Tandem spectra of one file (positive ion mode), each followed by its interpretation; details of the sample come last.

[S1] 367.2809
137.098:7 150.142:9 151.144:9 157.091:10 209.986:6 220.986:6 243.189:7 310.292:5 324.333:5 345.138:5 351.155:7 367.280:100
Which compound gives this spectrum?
Best ion formula, uncertain: C20H40NaO4+. This scan alone may not settle the call. Retention 7.6 min.

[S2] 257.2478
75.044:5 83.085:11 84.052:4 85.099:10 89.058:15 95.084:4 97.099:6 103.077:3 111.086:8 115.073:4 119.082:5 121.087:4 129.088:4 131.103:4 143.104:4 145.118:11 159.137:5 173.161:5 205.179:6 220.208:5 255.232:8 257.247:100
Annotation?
Ion C16H33O2+, likely [M+H]+ of C16H32O2; structure open. Retention 7.6 min.

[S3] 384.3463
83.086:15[C6H11+] 85.101:11[C6H13+] 97.033:6 100.077:8 108.092:10 111.116:8[C8H15+] 125.093:8 135.116:9[C10H15+] 147.984:7 170.151:13 177.167:9 198.226:6 282.281:8 303.315:8 304.165:8 304.302:9 309.268:8 321.309:16 338.340:100[C22H44NO+ (CH2O2 lost)] 339.308:7 339.350:22 367.331:7
Which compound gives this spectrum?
Ion C23H46NO3+, likely [M+H]+ of C23H45NO3; structure open. (p = 0.76). Retention 7.7 min.

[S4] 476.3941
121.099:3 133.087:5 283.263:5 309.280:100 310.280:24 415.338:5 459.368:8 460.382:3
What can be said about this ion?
Best ion formula, uncertain: C26H54NO6+. This scan alone may not settle the call. Much of the strong signal is not assigned to this ion. Retention 7.7 min.

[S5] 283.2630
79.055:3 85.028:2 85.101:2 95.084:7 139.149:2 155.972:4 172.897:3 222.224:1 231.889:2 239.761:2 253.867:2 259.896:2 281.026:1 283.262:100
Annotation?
The ion is C18H35O2+. This scan alone may not settle the call. Retention 7.5 min.

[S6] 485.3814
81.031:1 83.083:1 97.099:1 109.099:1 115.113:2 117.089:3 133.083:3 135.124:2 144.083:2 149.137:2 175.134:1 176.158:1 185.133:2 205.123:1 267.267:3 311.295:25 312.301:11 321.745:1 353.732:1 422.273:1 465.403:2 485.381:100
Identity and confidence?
Best ion formula, uncertain: C28H53O6+. This scan alone may not settle the call. Retention 7.9 min.

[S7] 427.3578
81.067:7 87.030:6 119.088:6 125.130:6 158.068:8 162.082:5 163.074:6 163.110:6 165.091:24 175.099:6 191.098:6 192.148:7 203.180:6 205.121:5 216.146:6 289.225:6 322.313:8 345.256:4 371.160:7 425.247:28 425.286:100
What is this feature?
The ion is C29H47O2+. This scan alone may not settle the call. Much of the strong signal is not assigned to this ion. Retention 7.5 min.

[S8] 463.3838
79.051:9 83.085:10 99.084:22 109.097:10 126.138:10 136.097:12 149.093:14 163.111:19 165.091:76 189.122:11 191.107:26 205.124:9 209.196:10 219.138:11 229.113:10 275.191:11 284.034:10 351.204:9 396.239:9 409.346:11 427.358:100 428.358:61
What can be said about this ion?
Small ions: 83.085 C6H11+. No formula scored well. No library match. Retention 7.4 min.

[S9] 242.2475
84.076:4 85.101:9[C6H13+ (C9H19NO lost)] 98.095:2[C6H12N+ (C9H20O lost)] 113.132:2[C8H17+ (C7H15NO lost)] 127.150:2 141.884:2 224.230:1 242.248:100[C15H32NO+ (precursor)]
Identity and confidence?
Ion C15H32NO+, likely [M+H]+ of C15H31NO; structure open. (p = 0.71). Retention 7.5 min.
Candidates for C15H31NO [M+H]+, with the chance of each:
- octapinol, CCCC(CCC)CC1CCN(CCO)CC1, p=0.39
- 6-Acetamidotridecane, CCCCCCCC(CCCCC)NC(C)=O, p=0.09
- 1-nonyl-1-oxidoazepan-1-ium, CCCCCCCCC[N+]1([O-])CCCCCC1, p=0.04
- none of these, p=0.48

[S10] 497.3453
89.058:12 107.069:4 123.117:4[C9H15+] 133.084:24 146.092:4 155.099:5 164.106:3 171.139:4 175.131:3 177.112:17 177.165:5 185.112:3 199.126:4 243.154:3 311.294:93[C20H39O2+ (C6H11NaO5 lost)] 312.299:13 313.294:3 459.083:3 459.277:3 494.820:6 495.326:8 497.345:100[C26H50NaO7+ (precursor)]
Identity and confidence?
Ion C26H50NaO7+, likely [M+Na]+ of C26H50O7; structure open. This ion alone may not settle the call. (p = 0.73). Retention 7.9 min.

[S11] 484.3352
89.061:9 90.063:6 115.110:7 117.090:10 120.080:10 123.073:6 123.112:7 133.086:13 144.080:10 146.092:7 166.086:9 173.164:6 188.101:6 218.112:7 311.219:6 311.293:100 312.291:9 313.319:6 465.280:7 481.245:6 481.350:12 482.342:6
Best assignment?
Small ions: 146.092 C5H12N3O2+, 133.086 C6H13O3+, 120.080 C8H10N+. No formula scored well. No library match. Retention 7.9 min.

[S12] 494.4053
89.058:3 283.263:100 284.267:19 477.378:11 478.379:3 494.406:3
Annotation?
The ion is C26H56NO7+. Much of the strong signal is not assigned to this ion. Retention 7.6 min.

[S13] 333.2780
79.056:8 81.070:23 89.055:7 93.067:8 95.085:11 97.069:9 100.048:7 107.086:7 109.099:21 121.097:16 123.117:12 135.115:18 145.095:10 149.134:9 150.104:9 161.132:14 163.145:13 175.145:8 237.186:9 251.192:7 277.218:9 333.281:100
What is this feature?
Small ions: 161.132 C12H17+, 123.117 C9H15+, 95.085 C7H11+, 81.070 C6H9+. No formula scored well. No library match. Retention 7.6 min.

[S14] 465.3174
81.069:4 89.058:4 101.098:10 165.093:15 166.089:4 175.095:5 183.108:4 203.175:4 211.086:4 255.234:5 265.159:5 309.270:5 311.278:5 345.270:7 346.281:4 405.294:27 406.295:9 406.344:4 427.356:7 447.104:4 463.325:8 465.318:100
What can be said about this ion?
Best ion formula, uncertain: C25H46NaO6+. This scan alone may not settle the call. Retention 7.7 min.

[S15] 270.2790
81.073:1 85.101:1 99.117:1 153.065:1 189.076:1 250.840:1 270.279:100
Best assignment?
The ion is C17H36NO+. Retention 7.6 min.

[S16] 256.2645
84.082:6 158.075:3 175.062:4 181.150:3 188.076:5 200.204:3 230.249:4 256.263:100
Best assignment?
The ion is C16H34NO+. This scan alone may not settle the call. Retention 7.8 min.

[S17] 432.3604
95.084:5 98.983:15 122.070:5[C6H8N3+] 123.088:6 135.085:6 141.161:5 151.075:63[C9H11O2+] 152.079:23 176.094:5 180.981:6 191.104:12[C10H13N3O+•] 214.954:7 239.233:7 283.265:10 297.111:6 311.293:6[C20H39O2+ (C6H7N3 lost)] 391.207:7 414.348:100[C26H44N3O+ (H2O lost)] 415.358:27 416.353:14 430.325:6 432.359:19[C26H46N3O2+ (precursor)]
What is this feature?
Best ion formula, uncertain: C26H46N3O2+. This scan alone may not settle the call. (p = 0.72). Retention 7.8 min.

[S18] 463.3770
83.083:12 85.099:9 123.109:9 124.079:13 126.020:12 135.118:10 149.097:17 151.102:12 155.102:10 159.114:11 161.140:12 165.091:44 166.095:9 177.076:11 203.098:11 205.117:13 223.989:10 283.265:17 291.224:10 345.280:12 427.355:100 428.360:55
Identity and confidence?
The ion is C29H51O4+. This scan alone may not settle the call. Much of the strong signal is not assigned to this ion. Retention 7.5 min.

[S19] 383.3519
79.052:7 85.100:11[C6H13+] 95.085:12[C7H11+] 96.091:8 109.100:100[C8H13+] 110.104:7 121.049:7 123.091:12 123.122:8 135.116:6[C10H15+] 165.165:8 166.165:7 175.095:6 181.122:9[C11H17O2+] 219.135:6 226.214:6 265.260:7 279.276:7 282.285:7 328.243:7 338.349:23 381.297:17
Best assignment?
Best ion formula, uncertain: C24H47O3+. (p = 0.88). Retention 7.8 min.

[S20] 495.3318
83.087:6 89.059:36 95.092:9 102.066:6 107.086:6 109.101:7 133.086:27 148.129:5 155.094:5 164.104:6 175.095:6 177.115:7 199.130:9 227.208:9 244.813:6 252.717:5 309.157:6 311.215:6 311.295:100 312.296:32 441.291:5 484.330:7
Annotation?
Best ion formula, uncertain: C28H47O7+. Retention 7.9 min.

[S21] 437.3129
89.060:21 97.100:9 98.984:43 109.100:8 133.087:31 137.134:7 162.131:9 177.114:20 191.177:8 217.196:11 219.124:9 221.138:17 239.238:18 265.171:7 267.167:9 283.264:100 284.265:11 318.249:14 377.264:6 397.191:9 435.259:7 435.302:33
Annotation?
Best ion formula, uncertain: C22H45O8+. This scan alone may not settle the call. Retention 7.4 min.

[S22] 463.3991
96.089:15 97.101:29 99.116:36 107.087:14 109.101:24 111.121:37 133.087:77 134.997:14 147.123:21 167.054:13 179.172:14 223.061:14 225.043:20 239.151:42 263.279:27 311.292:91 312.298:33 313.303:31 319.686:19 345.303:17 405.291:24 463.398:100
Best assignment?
The ion is C26H55O6+. This scan alone may not settle the call. Much of the strong signal is not assigned to this ion. Retention 7.9 min.

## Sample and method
Sample origin: Homo sapiens
Acquired on: maXis impact HD
Extract: 90% ethanol-water
Method: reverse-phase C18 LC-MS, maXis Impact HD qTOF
Material: stool (fecal swab)
Title: American Gut Phase 1 - Metabolomics
